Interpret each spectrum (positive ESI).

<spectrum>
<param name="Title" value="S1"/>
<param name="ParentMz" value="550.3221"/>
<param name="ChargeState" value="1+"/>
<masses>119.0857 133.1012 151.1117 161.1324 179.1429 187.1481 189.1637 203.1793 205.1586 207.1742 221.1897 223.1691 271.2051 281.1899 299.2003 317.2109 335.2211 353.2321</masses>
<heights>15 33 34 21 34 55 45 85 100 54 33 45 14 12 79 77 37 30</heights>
<ion>"C9H11+" "C10H13+" "C10H15O+" "C12H17+" "C12H19O+" "C14H19+" "C14H21+" "C15H23+" "C14H21O+" "C14H23O+" "C15H25O+" "C14H23O2+" "C19H27O+" "C20H25O+" "C20H27O2+" "" "" "C20H33O5+"</ion>
</spectrum>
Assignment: Ion C26H48NO11+, likely [M+NH4]+ of C26H44O11; structure open. Eluted at 3.9 min.

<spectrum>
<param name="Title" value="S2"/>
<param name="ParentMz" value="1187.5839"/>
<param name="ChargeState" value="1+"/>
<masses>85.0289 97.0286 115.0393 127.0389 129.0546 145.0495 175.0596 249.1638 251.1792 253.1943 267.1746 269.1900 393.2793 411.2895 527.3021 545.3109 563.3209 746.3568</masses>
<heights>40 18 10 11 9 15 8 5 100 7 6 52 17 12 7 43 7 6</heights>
<ion>"C4H5O2+" "C5H5O2+" "C5H7O3+" "" "" "" "C7H11O5+" "C19H21+" "" "C19H25+" "C19H23O+" "" "C27H37O2+" "C27H39O3+" "" "" "" ""</ion>
</spectrum>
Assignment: Tentative composition C58H91O25+. Likely class: Prenol lipids. Eluted at 4.7 min.

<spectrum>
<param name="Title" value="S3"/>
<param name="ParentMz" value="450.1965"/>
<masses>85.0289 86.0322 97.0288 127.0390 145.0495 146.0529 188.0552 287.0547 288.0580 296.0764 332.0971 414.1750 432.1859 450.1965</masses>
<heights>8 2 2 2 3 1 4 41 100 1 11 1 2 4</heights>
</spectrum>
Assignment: Ion formula C19H32NO11+; adduct and structure open. This scan alone may not settle the call. Eluted at 4.6 min.

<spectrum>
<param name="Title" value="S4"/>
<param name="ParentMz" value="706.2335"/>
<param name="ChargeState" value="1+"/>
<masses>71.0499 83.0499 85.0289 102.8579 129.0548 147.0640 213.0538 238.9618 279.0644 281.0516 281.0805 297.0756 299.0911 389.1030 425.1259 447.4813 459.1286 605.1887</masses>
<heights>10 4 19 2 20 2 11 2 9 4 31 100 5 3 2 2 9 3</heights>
<ion>"C4H7O+" "" "C4H5O2+" "" "" "" "C13H9O3+" "" "C17H11O4+" "" "C17H13O4+" "C17H13O5+" "C17H15O5+" "" "" "" "C23H23O10+" ""</ion>
</spectrum>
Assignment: Tentative composition C33H40NO16+. Eluted at 3.1 min.

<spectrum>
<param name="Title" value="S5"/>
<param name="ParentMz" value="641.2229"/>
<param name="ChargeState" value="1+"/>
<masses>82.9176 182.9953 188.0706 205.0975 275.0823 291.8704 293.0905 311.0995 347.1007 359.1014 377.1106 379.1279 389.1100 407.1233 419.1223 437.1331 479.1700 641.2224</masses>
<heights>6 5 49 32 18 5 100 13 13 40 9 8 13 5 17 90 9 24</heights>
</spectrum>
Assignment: Tentative composition C28H40NaO15+. What was isolated is the M+2 isotope of that ion. Eluted at 3.4 min.

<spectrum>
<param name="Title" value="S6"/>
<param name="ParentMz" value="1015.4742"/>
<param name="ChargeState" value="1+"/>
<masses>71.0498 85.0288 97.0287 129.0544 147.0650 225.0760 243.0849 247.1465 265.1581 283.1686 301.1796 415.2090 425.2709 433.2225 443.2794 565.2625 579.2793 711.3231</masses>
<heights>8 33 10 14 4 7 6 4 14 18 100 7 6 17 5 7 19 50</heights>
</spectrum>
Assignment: Small ions: 97.0287 C5H5O2+, 85.0288 C4H5O2+. Eluted at 4.1 min.

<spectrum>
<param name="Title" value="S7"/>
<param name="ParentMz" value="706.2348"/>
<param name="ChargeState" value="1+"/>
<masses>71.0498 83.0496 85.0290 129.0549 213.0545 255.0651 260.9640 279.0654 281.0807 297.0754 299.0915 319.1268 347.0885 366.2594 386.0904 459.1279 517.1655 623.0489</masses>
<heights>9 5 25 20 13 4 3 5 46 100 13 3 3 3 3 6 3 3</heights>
<ion>"C4H7O+" "C5H7O+" "C4H5O2+" "" "C13H9O3+" "C15H11O4+" "" "C17H11O4+" "C17H13O4+" "C17H13O5+" "C17H15O5+" "" "" "" "" "C23H23O10+" "" ""</ion>
</spectrum>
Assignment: Tentative composition C33H40NO16+. Eluted at 2.3 min.

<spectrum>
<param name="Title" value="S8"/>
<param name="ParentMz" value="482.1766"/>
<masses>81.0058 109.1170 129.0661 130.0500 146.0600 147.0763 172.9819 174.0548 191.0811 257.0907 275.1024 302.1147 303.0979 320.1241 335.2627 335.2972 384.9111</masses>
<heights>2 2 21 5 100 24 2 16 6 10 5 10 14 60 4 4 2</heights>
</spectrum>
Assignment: Mass differences fit C6H10O5 to 320.1241, C6H12O6 to 302.1147. Small ions: 147.0763 C5H11N2O3+, 129.0661 C5H9N2O2+. Candidate ion formulas, none certain: C21H28N3O10+ 0.42. Eluted at 3.0 min.

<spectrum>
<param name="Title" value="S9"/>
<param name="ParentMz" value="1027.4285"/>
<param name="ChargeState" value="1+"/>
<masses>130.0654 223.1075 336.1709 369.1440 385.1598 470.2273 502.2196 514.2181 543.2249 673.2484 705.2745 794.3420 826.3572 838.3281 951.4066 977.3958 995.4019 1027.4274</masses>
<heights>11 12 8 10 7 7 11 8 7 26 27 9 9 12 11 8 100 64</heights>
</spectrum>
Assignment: Mass differences fit CH4O to 995.4019. Small ions: 130.0654 C9H8N+. Eluted at 4.8 min.

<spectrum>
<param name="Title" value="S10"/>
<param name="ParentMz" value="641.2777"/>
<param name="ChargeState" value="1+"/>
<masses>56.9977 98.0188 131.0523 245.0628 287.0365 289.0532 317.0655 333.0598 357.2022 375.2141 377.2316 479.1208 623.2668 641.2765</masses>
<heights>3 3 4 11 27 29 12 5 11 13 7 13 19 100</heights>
<ion>"C2HO2+" "" "" "C8H14NaO7+" "C9H12NaO9+" "C9H14NaO9+" "C16H13O7+" "C16H13O8+" "" "C20H32NaO5+" "C22H33O5+" "" "C29H44NaO13+ (loss of H2O)" "C29H46NaO14+ precursor"</ion>
</spectrum>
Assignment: Tentative composition C29H46NaO14+. Eluted at 4.3 min.

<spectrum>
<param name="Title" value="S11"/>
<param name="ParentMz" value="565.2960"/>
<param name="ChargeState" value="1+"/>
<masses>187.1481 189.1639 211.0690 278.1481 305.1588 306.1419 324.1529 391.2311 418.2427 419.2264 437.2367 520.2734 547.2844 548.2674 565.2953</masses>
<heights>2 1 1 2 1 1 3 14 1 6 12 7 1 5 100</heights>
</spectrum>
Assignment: Tentative composition C25H45N2O12+. Another ion of the same compound would help confirm this. Eluted at 4.4 min.

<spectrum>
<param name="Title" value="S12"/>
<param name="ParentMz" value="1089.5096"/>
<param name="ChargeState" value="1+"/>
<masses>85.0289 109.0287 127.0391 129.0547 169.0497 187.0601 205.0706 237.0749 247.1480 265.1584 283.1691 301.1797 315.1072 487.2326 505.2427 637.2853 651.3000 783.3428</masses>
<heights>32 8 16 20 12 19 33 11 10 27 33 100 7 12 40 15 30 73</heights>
<ion>"C4H5O2+" "C6H5O2+" "" "" "C8H9O4+" "C8H11O5+" "C8H13O6+" "C12H13O5+" "C19H19+" "C19H21O+" "C19H23O2+" "C19H25O3+" "C14H19O8+" "C27H35O8+" "C27H37O9+" "C32H45O13+" "C33H47O13+" "C38H55O17+"</ion>
</spectrum>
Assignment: Tentative composition C52H81O24+. Likely class: Steroids and steroid derivatives. Eluted at 4.4 min.

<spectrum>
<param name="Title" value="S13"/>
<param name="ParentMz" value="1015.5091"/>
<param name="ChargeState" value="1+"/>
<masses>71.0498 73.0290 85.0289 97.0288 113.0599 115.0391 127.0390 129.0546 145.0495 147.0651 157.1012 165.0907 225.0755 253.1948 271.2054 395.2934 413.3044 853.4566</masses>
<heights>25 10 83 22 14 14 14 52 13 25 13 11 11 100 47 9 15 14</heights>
<ion>"C4H7O+" "C3H5O2+" "C4H5O2+" "C5H5O2+" "C6H9O2+" "C5H7O3+" "" "" "" "C6H11O4+" "C12H13+" "C10H13O2+" "C11H13O5+" "C19H25+" "C19H27O+" "C27H39O2+" "C27H41O3+" "C44H69O16+"</ion>
</spectrum>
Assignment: Tentatively C=C(CCC1(O)OC2CC3C4CC=C5CC(OC6OC(CO)C(OC7OCC(O)C(O)C7O)C(O)C6OC6OC(C)C(O)C(O)C6O)CCC5(C)C4CCC3(C)C2C1C)COC1OC(CO)C(O)C(O)C1O or a related isomer (C50H80O22, [M+H-H2O]+). Likely class: Steroids and steroid derivatives. Eluted at 5.0 min.
Structure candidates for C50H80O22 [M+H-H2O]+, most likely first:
  26% C=C(CCC1(O)OC2CC3C4CC=C5CC(OC6OC(CO)C(OC7OCC(O)C(O)C7O)C(O)C6OC6OC(C)C(O)C(O)C6O)CCC5(C)C4CCC3(C)C2C1C)COC1OC(CO)C(O)C(O)C1O
  74% not listed

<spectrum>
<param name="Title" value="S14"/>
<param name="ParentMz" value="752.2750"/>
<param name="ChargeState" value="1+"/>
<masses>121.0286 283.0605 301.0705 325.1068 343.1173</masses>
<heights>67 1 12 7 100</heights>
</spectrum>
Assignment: Candidate ion formulas, none certain: C35H46NO17+ 0.84. If right, neutral C35H42O17, [M+NH4]+. Under C35H46NO17+: assigned ions: 343.1173 C19H19O6+, 325.1068 C19H17O5+, 301.0705 C16H13O6+, 121.0286 C7H5O2+. Eluted at 4.4 min.

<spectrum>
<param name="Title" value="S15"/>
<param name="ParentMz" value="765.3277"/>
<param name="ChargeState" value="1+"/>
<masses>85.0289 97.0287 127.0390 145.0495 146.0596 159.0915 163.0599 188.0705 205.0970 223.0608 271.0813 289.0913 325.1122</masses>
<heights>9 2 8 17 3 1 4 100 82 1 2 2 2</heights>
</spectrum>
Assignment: Small ions: 85.0289 C4H5O2+. Eluted at 3.4 min.

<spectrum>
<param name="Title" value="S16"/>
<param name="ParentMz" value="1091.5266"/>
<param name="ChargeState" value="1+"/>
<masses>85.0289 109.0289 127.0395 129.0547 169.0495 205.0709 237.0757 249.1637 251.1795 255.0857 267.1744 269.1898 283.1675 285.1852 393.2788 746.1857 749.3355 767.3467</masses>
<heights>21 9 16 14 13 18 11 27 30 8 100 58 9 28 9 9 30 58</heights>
<ion>"C4H5O2+" "C6H5O2+" "" "" "C8H9O4+" "C8H13O6+" "C12H13O5+" "C19H21+" "" "C12H15O6+" "C19H23O+" "" "" "C19H25O2+" "C27H37O2+" "" "" "C38H55O16+"</ion>
</spectrum>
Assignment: Tentative composition C52H83O24+. Eluted at 4.4 min.

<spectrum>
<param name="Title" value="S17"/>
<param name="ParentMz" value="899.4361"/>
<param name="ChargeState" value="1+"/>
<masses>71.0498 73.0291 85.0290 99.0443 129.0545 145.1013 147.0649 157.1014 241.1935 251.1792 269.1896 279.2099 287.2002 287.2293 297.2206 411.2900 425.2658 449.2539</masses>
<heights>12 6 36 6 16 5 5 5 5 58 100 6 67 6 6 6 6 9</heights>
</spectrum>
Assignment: Small ions: 145.1013 C11H13+, 99.0443 C5H7O2+. Eluted at 4.3 min.

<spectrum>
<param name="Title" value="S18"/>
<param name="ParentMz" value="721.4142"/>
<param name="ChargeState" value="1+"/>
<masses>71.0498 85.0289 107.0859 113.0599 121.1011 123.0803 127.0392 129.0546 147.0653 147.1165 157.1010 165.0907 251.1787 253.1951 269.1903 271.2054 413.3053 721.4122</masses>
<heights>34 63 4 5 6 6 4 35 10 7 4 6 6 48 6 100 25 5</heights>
<ion>"C4H7O+" "C4H5O2+" "" "C6H9O2+" "C9H13+" "C8H11O+" "" "" "C6H11O4+" "C11H15+" "C12H13+" "C10H13O2+" "" "C19H25+" "" "C19H27O+" "C27H41O3+" "C39H61O12+ precursor"</ion>
</spectrum>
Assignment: Ion C39H61O12+, likely [M+H]+ of C39H60O12; structure open. Likely class: Steroids and steroid derivatives. Eluted at 5.0 min.

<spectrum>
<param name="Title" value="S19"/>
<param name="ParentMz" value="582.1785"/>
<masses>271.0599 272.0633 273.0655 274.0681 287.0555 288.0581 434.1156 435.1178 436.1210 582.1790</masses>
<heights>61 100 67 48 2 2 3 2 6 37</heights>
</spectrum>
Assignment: Tentative composition C24H33NNaO14+. Another ion of the same compound would help confirm this. Eluted at 2.0 min.

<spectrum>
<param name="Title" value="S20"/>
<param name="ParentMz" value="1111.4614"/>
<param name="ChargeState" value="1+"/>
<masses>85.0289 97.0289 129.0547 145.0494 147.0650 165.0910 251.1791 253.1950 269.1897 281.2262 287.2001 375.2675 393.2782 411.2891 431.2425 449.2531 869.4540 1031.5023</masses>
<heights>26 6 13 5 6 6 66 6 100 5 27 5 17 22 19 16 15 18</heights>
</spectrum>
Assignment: Small ions: 165.0910 C10H13O2+, 147.0650 C6H11O4+, 97.0289 C5H5O2+. Eluted at 4.2 min.

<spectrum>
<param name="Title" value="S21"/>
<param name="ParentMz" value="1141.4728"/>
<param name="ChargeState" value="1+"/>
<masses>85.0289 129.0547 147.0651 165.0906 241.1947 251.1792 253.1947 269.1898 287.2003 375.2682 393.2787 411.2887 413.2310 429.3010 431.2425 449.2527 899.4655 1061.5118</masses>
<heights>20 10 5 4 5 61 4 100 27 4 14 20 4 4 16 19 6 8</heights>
<ion>"C4H5O2+" "" "C6H11O4+" "" "C18H25+" "" "" "" "" "C27H35O+" "C27H37O2+" "C27H39O3+" "C25H33O5+" "C27H41O4+" "C25H35O6+" "C25H37O7+" "C45H71O18+" ""</ion>
</spectrum>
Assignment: Ion C54H77O26+, likely [2M+H]+ of C27H38O13; structure open. Another ion of the same compound would help confirm this. Eluted at 4.2 min.

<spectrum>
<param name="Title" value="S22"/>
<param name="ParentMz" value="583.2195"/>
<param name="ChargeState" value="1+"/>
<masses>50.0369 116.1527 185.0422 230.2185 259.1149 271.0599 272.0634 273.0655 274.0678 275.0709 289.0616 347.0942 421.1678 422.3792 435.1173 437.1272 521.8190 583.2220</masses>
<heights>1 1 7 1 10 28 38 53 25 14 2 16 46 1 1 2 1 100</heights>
<ion>"" "" "C6H10NaO5+" "" "C10H20NaO6+" "C15H11O5+" "" "" "" "" "" "C12H20NaO10+" "C16H30NaO11+" "" "" "" "" "C22H40NaO16+ precursor"</ion>
</spectrum>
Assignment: Ion C22H40NaO16+, likely [M+Na]+ of C22H40O16; structure open. Likely class: Organooxygen compounds. This scan alone may not settle the call. Eluted at 3.6 min.
Structure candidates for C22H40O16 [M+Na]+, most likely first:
  6% CCCCOC1OC(CO)C(O)C(O)C1OC1OC(CO)C(O)C(O)C1OC1OC(CO)C(O)C(O)C1O (in silico)
  4% CCCCOC1OC(CO)C(OC2OC(CO)C(OC3OC(CO)C(O)C(O)C3O)C(O)C2O)C(O)C1O
  90% not listed

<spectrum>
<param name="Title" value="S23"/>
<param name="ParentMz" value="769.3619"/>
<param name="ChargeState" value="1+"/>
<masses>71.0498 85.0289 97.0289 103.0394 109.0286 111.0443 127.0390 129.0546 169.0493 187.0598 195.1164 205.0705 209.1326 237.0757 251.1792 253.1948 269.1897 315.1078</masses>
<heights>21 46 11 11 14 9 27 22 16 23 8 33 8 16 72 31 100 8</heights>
<ion>"C4H7O+" "C4H5O2+" "C5H5O2+" "C4H7O3+" "C6H5O2+" "C6H7O2+" "" "" "C8H9O4+" "C8H11O5+" "C15H15+" "C8H13O6+" "C16H17+" "C12H13O5+" "" "C19H25+" "" "C14H19O8+"</ion>
</spectrum>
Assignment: Tentative composition C38H57O16+. Eluted at 4.8 min.

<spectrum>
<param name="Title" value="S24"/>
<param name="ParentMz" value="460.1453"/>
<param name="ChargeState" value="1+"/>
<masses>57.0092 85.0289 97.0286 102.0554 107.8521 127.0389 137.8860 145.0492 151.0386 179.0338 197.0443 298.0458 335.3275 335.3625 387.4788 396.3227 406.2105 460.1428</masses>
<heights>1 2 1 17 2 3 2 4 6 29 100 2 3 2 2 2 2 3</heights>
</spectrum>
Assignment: Small ions: 151.0386 C8H7O3+, 102.0554 C4H8NO2+. Candidate ion formulas, none certain: C19H26NO12+ 0.45. Eluted at 2.3 min.

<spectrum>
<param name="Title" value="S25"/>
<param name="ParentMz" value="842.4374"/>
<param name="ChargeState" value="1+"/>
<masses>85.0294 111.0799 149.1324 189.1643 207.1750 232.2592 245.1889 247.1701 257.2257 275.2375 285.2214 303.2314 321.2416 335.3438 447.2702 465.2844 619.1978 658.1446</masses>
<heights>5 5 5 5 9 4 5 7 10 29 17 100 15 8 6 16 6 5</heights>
<ion>"C4H5O2+" "C7H11O+" "C11H17+" "C14H21+" "C14H23O+" "" "" "C16H23O2+" "C19H29+" "C19H31O+" "C20H29O+" "C20H31O2+" "C20H33O3+" "" "" "C26H41O7+" "" ""</ion>
</spectrum>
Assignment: Tentative composition C38H68NO19+. Eluted at 4.1 min.

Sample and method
Sample origin: Arisaema triphyllum
Acquired on: Orbitrap Fusion
Study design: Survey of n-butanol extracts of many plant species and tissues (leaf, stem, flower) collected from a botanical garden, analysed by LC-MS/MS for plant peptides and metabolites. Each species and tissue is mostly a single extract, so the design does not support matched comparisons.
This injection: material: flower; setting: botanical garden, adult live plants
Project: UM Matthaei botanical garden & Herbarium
Tags: Plant peptides
